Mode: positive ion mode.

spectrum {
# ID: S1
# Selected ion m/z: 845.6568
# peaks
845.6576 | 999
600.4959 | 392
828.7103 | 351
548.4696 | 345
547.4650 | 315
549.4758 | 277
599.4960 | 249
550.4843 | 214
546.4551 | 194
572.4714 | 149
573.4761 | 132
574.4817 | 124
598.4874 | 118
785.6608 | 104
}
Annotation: Best ion formula, uncertain: C53H90NaO6+. This ion alone may not settle the call. Retention time: 9.7 min.

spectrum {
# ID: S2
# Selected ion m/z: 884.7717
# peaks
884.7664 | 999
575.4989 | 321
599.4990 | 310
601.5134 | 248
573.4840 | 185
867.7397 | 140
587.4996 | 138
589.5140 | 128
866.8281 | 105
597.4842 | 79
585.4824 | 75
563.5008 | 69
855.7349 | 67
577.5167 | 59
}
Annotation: The ion is C56H102NO6+. This scan alone may not settle the call. Retention time: 10.2 min.

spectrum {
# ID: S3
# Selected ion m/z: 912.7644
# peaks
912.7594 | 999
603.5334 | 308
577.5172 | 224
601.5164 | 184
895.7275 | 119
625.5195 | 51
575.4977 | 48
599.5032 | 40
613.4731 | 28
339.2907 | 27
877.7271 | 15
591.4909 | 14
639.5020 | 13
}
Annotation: Best ion formula, uncertain: C57H102NO7+. Retention time: 9.9 min.
Fragment ions: 339.2907 C21H39O3+; 577.5172 C37H69O4+; 599.5032 C39H67O4+; 601.5164 C39H69O4+; 603.5334 C39H71O4+; 625.5195 C41H69O4+; 639.5020 C41H67O5+; 877.7271 C57H97O6+; 912.7594 precursor

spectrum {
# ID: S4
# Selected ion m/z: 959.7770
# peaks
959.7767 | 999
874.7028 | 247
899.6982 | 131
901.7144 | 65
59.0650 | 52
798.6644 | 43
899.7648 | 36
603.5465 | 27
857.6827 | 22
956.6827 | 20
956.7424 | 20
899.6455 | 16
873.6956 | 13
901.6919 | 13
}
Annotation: Best ion formula, uncertain: C61H103N2O6+. This ion alone may not settle the call. Estimated probability 0.71. Retention time: 9.9 min.
Fragment ions: 873.6956 C57H93O6+; 874.7028 C60H92NO3+; 899.6982 C58H93NO6+•; 899.7648 C59H99N2O4+; 901.7144 C58H95NO6+•; 959.7767 precursor

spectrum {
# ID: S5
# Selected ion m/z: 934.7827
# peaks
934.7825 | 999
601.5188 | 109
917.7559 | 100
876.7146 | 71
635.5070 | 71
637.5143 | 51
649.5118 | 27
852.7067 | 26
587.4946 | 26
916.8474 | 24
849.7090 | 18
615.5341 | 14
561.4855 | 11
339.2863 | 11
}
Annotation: Best ion formula, uncertain: C60H104NO6+. Class: Glycerolipids. Estimated probability 0.87. Retention time: 10.1 min.
Fragment ions: 561.4855 C36H65O4+; 587.4946 C37H65NO4+•; 601.5188 C39H69O4+; 615.5341 C40H71O4+; 635.5070 C42H67O4+; 849.7090 C59H93O3+; 852.7067 C54H94NO6+; 876.7146 C57H96O6+•; 917.7559 C60H101O6+; 934.7825 precursor

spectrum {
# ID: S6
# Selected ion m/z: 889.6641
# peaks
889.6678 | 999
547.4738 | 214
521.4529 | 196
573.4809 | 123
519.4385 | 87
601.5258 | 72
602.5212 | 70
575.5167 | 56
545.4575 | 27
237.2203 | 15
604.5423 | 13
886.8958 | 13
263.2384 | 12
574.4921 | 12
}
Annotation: Best ion formula, uncertain: C55H94KO6+. Retention time: 9.8 min.
Fragment ions: 237.2203 C16H29O+; 263.2384 C18H31O+; 519.4385 C33H59O4+; 545.4575 C35H61O4+; 547.4738 C35H63O4+; 573.4809 C39H66K+; 602.5212 C41H71K+•; 889.6678 precursor

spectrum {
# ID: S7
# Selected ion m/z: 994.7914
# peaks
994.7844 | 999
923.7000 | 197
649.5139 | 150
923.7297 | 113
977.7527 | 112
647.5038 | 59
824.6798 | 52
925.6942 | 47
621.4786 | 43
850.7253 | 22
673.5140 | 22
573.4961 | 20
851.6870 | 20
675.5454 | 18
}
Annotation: Best ion formula, uncertain: C65H104NO6+. Class: Glycerolipids. This scan alone may not settle the call. Estimated probability 0.89. Retention time: 9.9 min.
Fragment ions: 621.4786 C40H63NO4+•; 647.5038 C43H67O4+; 824.6798 C52H90NO6+; 851.6870 C58H91O4+; 923.7000 C60H93NO6+•; 923.7297 C65H95O3+; 994.7844 precursor

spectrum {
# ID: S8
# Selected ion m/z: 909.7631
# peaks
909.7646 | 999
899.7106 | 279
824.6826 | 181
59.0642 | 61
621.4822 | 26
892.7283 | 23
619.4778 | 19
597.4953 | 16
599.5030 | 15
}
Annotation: Best ion formula, uncertain: C57H101N2O6+. This ion alone may not settle the call. Retention time: 9.8 min.

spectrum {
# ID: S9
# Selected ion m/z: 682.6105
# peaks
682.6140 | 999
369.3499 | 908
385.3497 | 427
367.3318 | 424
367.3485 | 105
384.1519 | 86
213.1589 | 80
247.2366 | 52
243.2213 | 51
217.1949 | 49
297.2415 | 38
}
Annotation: The ion is C45H80NO3+. This scan alone may not settle the call. Retention time: 9.8 min.

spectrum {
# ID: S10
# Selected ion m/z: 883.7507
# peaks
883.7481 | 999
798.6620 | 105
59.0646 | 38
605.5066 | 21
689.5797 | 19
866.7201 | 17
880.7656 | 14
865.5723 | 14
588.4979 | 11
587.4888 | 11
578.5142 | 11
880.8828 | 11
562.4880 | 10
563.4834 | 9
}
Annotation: Best ion formula, uncertain: C55H99N2O6+. This ion alone may not settle the call. Estimated probability 0.64. Retention time: 9.8 min.
Fragment ions: 563.4834 C39H63O2+; 578.5142 C36H68NO4+; 587.4888 C37H65NO4+•; 588.4979 C37H66NO4+; 689.5797 C42H77N2O5+; 798.6620 C50H88NO6+; 866.7201 C55H96NO6+; 883.7481 precursor

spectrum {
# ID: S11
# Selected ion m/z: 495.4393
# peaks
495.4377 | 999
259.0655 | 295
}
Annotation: The ion is C31H59O4+. Possibly formed in the source. Retention time: 9.8 min.

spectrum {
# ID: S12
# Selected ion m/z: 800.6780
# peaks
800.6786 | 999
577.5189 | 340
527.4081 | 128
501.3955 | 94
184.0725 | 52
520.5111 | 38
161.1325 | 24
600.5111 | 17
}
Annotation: Best ion formula, uncertain: C50H90NO6+. Retention time: 9.6 min.
Fragment ions: 161.1325 C12H17+; 184.0725 C9H12O4+•; 501.3955 C32H53O4+; 520.5111 C34H66NO2+; 527.4081 C34H55O4+; 577.5189 C37H69O4+; 800.6786 precursor

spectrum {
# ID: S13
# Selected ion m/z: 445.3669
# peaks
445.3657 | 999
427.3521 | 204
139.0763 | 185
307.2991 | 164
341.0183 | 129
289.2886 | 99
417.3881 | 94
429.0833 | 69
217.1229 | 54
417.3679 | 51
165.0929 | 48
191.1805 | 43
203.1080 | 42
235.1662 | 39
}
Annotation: The ion is C29H49O3+. This scan alone may not settle the call. Retention time: 10.1 min.

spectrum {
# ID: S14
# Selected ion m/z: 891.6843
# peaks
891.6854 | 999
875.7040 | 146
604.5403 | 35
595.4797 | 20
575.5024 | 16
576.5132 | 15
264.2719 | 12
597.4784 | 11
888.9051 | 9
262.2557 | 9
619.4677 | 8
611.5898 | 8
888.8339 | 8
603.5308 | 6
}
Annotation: The ion is C55H96KO6+. This ion alone may not settle the call. Retention time: 10.0 min.

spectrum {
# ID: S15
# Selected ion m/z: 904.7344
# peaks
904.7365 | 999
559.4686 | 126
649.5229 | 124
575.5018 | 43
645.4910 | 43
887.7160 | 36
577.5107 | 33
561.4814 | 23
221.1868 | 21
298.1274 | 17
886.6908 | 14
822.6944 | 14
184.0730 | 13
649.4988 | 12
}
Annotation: Best ion formula, uncertain: C58H98NO6+. Retention time: 9.8 min.
Fragment ions: 184.0730 C9H12O4+•; 298.1274 C14H20NO6+; 559.4686 C36H63O4+; 575.5018 C37H67O4+; 645.4910 C43H65O4+; 649.5229 C43H69O4+; 822.6944 C53H92NO5+; 887.7160 C58H95O6+; 904.7365 precursor

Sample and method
Species: Homo sapiens
Study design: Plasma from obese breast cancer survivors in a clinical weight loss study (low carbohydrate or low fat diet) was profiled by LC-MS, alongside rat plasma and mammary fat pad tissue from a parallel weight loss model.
Material: plasma
Method: QTOF positive mode
Data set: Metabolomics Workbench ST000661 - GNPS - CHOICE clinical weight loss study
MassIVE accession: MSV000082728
